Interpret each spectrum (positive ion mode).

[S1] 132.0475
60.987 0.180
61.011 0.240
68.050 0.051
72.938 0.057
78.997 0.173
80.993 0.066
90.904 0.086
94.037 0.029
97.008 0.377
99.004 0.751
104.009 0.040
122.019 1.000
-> Tentative composition C5H10NOS+. Much of the strong signal is not assigned to this ion. Eluted at 1.0 min.

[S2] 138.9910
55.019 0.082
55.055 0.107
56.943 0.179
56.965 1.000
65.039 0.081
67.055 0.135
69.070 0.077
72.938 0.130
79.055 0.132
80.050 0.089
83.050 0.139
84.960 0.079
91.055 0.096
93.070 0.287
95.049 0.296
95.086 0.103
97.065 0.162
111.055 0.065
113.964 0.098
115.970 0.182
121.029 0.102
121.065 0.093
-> Not annotated. Eluted at 1.0 min.

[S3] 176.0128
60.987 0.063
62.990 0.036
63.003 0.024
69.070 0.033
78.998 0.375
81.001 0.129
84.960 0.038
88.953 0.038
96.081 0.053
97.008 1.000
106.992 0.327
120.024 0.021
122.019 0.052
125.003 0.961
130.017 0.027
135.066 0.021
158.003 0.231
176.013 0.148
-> Precursor loses H2O to 158.003. Eluted at 1.1 min.

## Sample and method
Organism: Arabidopsis thaliana
MS platform: Q Exactive
Study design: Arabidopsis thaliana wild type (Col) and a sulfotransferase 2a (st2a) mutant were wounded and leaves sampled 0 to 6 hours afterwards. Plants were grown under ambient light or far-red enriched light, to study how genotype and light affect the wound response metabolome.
Treatment: wounding
Time: 6 h after wounding
Extract: methanol-water (1:1)
Method: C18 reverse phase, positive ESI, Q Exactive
Material: leaves
Genotype: sulfotransferase 2a mutant
Setting: far-red enriched light
Study: Athaliana WT mutant 0-6h positive mode
MassIVE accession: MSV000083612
